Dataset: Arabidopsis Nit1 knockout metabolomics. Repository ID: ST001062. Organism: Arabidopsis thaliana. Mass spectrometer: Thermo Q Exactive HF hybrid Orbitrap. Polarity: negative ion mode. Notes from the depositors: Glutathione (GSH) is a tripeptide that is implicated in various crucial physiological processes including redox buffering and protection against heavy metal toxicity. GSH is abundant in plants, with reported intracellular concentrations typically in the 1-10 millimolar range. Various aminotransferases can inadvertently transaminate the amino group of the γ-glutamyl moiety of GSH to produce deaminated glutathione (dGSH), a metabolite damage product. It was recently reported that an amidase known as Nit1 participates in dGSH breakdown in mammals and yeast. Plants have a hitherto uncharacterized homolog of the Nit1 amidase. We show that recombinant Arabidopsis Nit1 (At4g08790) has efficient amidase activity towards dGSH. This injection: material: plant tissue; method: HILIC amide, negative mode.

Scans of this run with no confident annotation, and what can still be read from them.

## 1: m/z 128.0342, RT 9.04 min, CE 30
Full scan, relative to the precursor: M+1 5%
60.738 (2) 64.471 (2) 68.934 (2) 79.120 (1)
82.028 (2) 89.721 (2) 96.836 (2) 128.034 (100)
Ion formula C5H6NO3-; adduct and structure open.

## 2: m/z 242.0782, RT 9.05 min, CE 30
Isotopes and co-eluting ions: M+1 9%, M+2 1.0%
52.018 (6)(C3H2N-) 96.008 (100)(C4H2NO2-) 113.035 (76)(C4H5N2O2- from *NC(CC#N)C(=O)O) 127.050 (48)(C5H7N2O2-)
127.086 (9)(C6H11N2O-) 128.034 (60)(C5H6NO3- from *C(=O)CCC(N)C(=O)O) 145.061 (21)(C5H9N2O3- (loss of C4H3NO2)) 153.066 (6)(C7H9N2O2- (loss of C2H3NO3))
171.077 (25)(C7H11N2O3- (loss of C2HNO2)) 206.057 (20)(C9H8N3O3- (loss of 2 H2O)) 224.068 (36) 242.078 (19)(C9H12N3O5- precursor)
[M-H]- of C9H13N3O5, probably gamma-Glutamyl-beta-cyanoalanine, N#CCC(NC(=O)CCC(N)C(=O)O)C(=O)O. Likely class: Carboxylic acids and derivatives. Estimated probability 0.81.
Chance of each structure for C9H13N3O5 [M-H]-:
- gamma-Glutamyl-beta-cyanoalanine, N#CCC(NC(=O)CCC(N)C(=O)O)C(=O)O: 0.81
- something else: 0.19

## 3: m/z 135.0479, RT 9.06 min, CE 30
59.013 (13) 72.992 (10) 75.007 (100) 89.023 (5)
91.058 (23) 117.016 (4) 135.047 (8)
Fragments with one fitting formula: 59.013 C2H3O2-. The spectrum may be mixed.

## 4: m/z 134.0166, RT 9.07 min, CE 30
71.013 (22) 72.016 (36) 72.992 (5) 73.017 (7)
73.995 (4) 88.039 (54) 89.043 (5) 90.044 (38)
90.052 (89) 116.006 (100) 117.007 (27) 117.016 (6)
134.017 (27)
Mass differences fit H2O to 116.006. The spectrum may be mixed.

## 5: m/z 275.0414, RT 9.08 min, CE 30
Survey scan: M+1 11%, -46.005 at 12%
85.028 (6)(C4H5O2-) 113.023 (5)(C5H5O3-) 125.023 (6)(C6H5O3-) 127.003 (5)(C5H3O4-)
129.019 (5)(C5H5O4-) 151.003 (12) 153.019 (4)(C7H5O4-) 169.014 (5)(C7H5O5-)
178.998 (100) 195.029 (7)(C9H7O5- (loss of CH4O4)) 239.020 (6) 275.041 (37)(C10H11O9- precursor)
Tentative composition C10H11O9-. Estimated probability 0.66.

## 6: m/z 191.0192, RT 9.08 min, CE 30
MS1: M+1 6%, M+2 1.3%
72.992 (6)(C2HO3-) 73.028 (5)(C3H5O2-) 85.028 (29)(C4H5O2-) 87.008 (23)(C3H3O3-)
111.008 (100)(C5H3O3- (loss of CH4O4)) 117.018 (10)(C4H5O4- (loss of C2H2O3)) 129.018 (9)(C5H5O4- (loss of CH2O3)) 154.998 (10)
173.008 (18)(C6H5O6- (loss of H2O)) 191.019 (19)(C6H7O7- precursor)
[M-H]- of C6H8O7; probably Citric acid, O=C(O)CC(O)(CC(=O)O)C(=O)O or a near isomer. Likely class: Carboxylic acids and derivatives. Estimated probability 0.81.
Chance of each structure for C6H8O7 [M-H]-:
- Citric acid, O=C(O)CC(O)(CC(=O)O)C(=O)O: 0.46
- something else: 0.54

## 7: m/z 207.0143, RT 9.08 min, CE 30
57.033 (5)(C3H5O-) 59.013 (87)(C2H3O2-) 75.007 (31)(C2H3O3-) 85.028 (20)(C4H5O2-)
89.023 (6)(C3H5O3-) 99.008 (6)(C4H3O3-) 117.019 (4)(C4H5O4- (loss of C2H2O4)) 129.018 (15)(C5H5O4- (loss of CH2O4))
135.029 (100)(C4H7O5- (loss of C2O3)) 147.029 (16) 165.040 (16)
Ion C6H7O8-, likely [M-H]- of C6H8O8; structure open. Estimated probability 0.84. The spectrum may be mixed.
Chance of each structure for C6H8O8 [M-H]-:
- 3,4-dihydroxy-2-oxalooxybutanoic acid, O=C(O)C(=O)OC(C(=O)O)C(O)CO: 0.29
- something else: 0.71

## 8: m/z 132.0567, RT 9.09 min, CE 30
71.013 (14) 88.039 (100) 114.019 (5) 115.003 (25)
Tentative composition C7H6N3-. Much of the strong signal is not assigned to this ion. The spectrum may be mixed.

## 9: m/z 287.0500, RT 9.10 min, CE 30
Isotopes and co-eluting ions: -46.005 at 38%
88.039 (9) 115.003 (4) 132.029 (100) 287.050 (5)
Fragments with one fitting formula: 88.039 C3H6NO2-. Ranked ion formulas (unconfirmed): C10H11N2O8- 0.11.

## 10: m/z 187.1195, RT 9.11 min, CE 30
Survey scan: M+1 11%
131.082 (100)(C5H11N2O2- from *NCCCC(N)C(=O)O) 187.120 (11)(C7H15N4O2- precursor)
[M-H]- of C7H16N4O2, probably Targinine, CNC(=N)NCCCC(N)C(=O)O. Estimated probability 0.86.
Chance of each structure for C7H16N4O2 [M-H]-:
- Targinine, CNC(=N)NCCCC(N)C(=O)O: 0.86
- something else: 0.14

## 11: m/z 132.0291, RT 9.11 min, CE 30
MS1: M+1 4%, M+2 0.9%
71.013 (12)(C3H3O2- (loss of CH3NO2)) 88.039 (100)(C3H6NO2- (loss of CO2)) 115.003 (25)(C4H3O4- (loss of NH3)) 132.029 (34)(C4H6NO4- precursor)
Tentatively Aspartic acid, NC(CC(=O)O)C(=O)O (C4H7NO4, [M-H]-). Likely class: Carboxylic acids and derivatives. Estimated probability 0.55.
Chance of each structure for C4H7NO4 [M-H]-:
- Aspartic acid, NC(CC(=O)O)C(=O)O: 0.55
- something else: 0.45

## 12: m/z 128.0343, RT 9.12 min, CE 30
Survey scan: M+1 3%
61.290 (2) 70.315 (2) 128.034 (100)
Tentative composition C5H6NO3-. A better scan would help confirm this.

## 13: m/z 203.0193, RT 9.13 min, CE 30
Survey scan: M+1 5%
69.033 (40)(C4H5O-) 71.013 (23)(C3H3O2-) 72.992 (5)(C2HO3-) 75.008 (3)(C2H3O3-)
79.018 (3)(C5H3O-) 85.028 (7)(C4H5O2-) 87.008 (9)(C3H3O3-) 97.028 (62)(C5H5O2-)
111.008 (3)(C5H3O3- (loss of C2H4O4)) 113.034 (10) 114.018 (5) 115.003 (8)(C4H3O4- (loss of C3H4O3))
115.086 (3) 129.018 (4)(C5H5O4- (loss of C2H2O3)) 131.045 (27) 141.018 (19)(C6H5O4- (loss of CH2O3))
141.066 (3) 159.029 (3)(C6H7O5- (loss of CO2)) 159.077 (5) 185.056 (3)
203.019 (100)(C7H7O7- precursor)
Tentatively Daucic acid, O=C(O)C1=CC(O)C(O)C(C(=O)O)O1 (C7H8O7, [M-H]-). Estimated probability 0.61.
Chance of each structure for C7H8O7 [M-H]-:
- Daucic acid, O=C(O)C1=CC(O)C(O)C(C(=O)O)O1: 0.61
- O=C(O)CC(O)C1OC(=O)C(O)=C1O: 0.04
- something else: 0.35

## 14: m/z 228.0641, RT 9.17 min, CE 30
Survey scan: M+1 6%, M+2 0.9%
78.958 (76)(O3P- metaphosphate) 122.984 (6)(C2H4O4P-) 168.042 (100)(C4H11NO4P- from *[N+](C)(C)CCOP(=O)([O-])O)
[M+HCOO]- of C5H14NO4P, probably Phosphocholine, C[N+](C)(C)CCOP(=O)([O-])O. Estimated probability 0.88.
Chance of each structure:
- Phosphocholine, C[N+](C)(C)CCOP(=O)([O-])O as [M+HCOO]-: 0.88
- Demanyl phosphate, CN(C)CCOP(=O)(O)O as [M+CH3COO]-: 0.03
- something else: 0.09

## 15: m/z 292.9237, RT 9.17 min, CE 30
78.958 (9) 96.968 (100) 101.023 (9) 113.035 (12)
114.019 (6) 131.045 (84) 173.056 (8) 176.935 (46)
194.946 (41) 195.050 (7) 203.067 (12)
Likely inorganic or metal-containing ion. Estimated probability 0.80.

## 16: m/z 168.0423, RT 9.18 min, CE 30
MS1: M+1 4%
78.958 (100)(O3P- (loss of C4H11NO)) 168.042 (8)(C4H11NO4P- precursor)
Ion C4H11NO4P-, likely [M-H]- of C4H12NO4P; structure open. A better scan would help confirm this. Estimated probability 0.86.
Chance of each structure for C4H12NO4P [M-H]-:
- Demanyl phosphate, CN(C)CCOP(=O)(O)O: 0.10
- 3-aminobutan-2-yl dihydrogen phosphate, CC(N)C(C)OP(=O)(O)O: 0.05
- something else: 0.85

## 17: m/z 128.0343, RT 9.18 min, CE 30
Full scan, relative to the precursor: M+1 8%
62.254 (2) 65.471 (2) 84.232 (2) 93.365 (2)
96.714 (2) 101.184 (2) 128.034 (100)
Ion formula C5H6NO3-; adduct and structure open. A better scan would help confirm this.

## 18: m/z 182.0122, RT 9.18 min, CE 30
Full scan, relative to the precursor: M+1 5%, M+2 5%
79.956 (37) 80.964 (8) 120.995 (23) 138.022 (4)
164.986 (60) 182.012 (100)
Likely inorganic or metal-containing ion. Estimated probability 0.80.

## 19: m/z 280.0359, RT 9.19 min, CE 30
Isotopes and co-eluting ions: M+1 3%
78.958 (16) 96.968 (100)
Likely inorganic or metal-containing ion. A better scan would help confirm this. Estimated probability 0.78.

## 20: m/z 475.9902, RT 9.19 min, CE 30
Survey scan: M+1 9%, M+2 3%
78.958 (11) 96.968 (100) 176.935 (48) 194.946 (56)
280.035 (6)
Likely inorganic or metal-containing ion. Estimated probability 0.80.

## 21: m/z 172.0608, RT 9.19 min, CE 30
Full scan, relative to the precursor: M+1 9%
128.071 (95)(C6H10NO2- (loss of CO2)) 172.061 (100)(C7H10NO4- precursor)
Ion C7H10NO4-, likely [M-H]- of C7H11NO4; structure open. A better scan would help confirm this. Estimated probability 0.71.

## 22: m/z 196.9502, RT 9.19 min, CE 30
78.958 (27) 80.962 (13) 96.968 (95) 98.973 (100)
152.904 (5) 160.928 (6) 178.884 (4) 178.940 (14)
Likely inorganic or metal-containing ion. Estimated probability 0.80.
